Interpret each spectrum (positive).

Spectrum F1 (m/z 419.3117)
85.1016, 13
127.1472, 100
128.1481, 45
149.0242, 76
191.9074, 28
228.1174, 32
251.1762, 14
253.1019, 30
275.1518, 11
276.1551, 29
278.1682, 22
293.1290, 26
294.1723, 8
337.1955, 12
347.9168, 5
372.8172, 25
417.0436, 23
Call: The ion is C26H43O4+. This scan alone may not settle the call. Some main peaks are unassigned, so the spectrum may be mixed. RT 525 s.

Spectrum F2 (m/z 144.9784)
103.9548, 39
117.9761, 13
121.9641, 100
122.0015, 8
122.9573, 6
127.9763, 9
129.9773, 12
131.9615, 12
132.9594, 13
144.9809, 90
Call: Likely inorganic or metal-containing ion. Confidence 0.80. RT 573 s.

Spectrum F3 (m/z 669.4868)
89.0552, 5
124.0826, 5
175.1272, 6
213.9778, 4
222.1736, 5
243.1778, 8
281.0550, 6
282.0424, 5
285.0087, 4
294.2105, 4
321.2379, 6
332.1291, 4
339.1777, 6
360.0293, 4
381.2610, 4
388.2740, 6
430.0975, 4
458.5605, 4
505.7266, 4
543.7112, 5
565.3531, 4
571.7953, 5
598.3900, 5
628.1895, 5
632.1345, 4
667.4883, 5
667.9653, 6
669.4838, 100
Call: Ion formula probably C36H70NaO9+. This ion alone may not settle the call. RT 549 s.

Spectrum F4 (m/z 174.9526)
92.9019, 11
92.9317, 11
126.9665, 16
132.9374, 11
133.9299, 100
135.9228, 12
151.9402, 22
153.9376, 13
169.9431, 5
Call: Likely inorganic or metal-containing ion. This scan alone may not settle the call. Confidence 0.78. RT 585 s.

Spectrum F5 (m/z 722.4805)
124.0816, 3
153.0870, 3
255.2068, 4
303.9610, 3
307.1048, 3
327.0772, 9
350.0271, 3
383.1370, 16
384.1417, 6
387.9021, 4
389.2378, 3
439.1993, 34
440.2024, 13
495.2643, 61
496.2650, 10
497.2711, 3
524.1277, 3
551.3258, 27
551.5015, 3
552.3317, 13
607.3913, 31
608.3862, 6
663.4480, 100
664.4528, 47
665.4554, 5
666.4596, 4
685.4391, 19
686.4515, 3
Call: Ion formula probably C44H69NO5P+. Confidence 0.58. RT 565 s.
Fragment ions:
  663.4480 C42H64O4P+ (loss of C2H5NO)
  608.3862 C37H55NO4P+
  607.3913 C38H56O4P+
  551.3258 C34H48O4P+
  495.2643 C30H40O4P+
  439.1993 C26H32O4P+
  383.1370 C22H24O4P+

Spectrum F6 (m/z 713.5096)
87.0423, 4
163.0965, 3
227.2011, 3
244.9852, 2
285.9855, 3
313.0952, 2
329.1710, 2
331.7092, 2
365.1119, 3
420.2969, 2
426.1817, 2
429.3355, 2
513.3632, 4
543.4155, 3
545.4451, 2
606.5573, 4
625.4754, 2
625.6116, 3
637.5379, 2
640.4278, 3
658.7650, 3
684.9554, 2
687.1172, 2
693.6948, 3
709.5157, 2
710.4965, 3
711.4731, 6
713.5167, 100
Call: Ion formula probably C38H74NaO10+. This ion alone may not settle the call. RT 546 s.

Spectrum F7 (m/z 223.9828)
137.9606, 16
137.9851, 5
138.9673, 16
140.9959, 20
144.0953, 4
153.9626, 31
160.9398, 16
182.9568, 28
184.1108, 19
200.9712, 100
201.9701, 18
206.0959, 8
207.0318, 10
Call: Likely inorganic or metal-containing ion. This scan alone may not settle the call. Confidence 0.75. RT 548 s.

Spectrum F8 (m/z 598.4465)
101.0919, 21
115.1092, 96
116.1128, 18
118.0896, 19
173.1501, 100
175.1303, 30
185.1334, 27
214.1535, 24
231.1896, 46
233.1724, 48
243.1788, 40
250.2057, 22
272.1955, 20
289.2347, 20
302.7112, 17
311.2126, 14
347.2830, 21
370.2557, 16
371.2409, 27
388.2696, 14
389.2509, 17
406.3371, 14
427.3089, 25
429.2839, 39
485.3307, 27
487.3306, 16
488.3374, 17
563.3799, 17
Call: Ion formula probably C30H64NO10+. This scan alone may not settle the call. Some main peaks are unassigned, so the spectrum may be mixed. RT 535 s.

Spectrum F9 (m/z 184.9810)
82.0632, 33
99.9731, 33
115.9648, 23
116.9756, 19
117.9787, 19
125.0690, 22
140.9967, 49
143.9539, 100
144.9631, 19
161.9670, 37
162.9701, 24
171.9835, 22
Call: Likely inorganic or metal-containing ion. This scan alone may not settle the call. Confidence 0.73. RT 552 s.

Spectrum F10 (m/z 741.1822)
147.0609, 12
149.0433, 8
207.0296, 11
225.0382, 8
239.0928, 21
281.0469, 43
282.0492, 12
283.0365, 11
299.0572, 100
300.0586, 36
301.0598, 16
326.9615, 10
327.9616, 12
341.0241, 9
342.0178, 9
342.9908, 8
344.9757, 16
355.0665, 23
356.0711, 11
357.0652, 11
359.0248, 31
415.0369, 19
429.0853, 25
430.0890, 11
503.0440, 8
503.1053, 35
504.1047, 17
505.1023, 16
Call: Likely siloxane background ion. This scan alone may not settle the call. Confidence 0.76. RT 546 s.

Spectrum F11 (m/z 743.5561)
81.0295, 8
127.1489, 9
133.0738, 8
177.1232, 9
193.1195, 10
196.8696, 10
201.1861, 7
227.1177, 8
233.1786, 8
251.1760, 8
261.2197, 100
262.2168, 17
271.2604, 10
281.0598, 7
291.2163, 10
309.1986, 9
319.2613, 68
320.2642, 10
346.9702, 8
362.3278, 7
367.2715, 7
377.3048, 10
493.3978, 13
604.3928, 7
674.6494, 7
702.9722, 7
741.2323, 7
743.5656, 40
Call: Ion formula probably C42H80O8P+. This ion alone may not settle the call. Confidence 0.69. RT 523 s.
Fragment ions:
  743.5656 C42H80O8P+ (precursor)
  493.3978 C27H58O5P+
  377.3048 C24H41O3+
  319.2613 C21H35O2+
  291.2163 C15H31O5+
  271.2604 C17H35O2+
  261.2197 C18H29O+
  251.1760 C12H28O3P+
  201.1861 C12H25O2+
  127.1489 C9H19+

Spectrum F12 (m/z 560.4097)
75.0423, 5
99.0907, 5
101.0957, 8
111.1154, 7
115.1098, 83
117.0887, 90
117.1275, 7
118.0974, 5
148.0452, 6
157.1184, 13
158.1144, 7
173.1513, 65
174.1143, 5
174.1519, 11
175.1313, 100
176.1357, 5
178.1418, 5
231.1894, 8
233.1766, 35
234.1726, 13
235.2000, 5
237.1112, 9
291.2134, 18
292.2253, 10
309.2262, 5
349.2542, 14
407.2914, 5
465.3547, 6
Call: Small ions: 118.0974 C4H12N3O+, 117.1275 C7H17O+, 111.1154 C8H15+, 99.0907 C5H11N2+. RT 521 s.

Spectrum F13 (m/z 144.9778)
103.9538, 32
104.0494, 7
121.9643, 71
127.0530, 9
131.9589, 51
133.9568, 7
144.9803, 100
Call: Likely inorganic or metal-containing ion. Confidence 0.80. RT 538 s.

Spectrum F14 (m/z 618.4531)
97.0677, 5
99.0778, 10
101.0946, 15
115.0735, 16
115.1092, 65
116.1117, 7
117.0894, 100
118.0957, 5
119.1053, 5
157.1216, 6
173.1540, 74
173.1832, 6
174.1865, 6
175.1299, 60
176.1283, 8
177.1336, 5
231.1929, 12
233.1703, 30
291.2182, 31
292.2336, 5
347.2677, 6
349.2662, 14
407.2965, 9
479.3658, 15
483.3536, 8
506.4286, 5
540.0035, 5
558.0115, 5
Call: Small ions: 174.1865 C10H24NO+, 119.1053 C6H15O2+, 118.0957 C4H12N3O+. RT 542 s.

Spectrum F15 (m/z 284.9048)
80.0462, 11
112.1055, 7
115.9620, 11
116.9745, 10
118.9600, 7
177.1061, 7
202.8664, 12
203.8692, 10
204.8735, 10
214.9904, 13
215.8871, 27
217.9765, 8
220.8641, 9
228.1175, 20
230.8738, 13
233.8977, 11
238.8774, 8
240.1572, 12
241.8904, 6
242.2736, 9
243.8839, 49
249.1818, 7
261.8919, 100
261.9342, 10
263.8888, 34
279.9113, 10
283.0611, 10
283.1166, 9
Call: Likely inorganic or metal-containing ion. This scan alone may not settle the call. Confidence 0.76. RT 587 s.

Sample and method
Organism: Homo sapiens
Acquired on: maXis
Preparation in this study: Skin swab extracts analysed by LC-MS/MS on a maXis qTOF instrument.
Run details: material: skin swab extract
Title: skin swabs
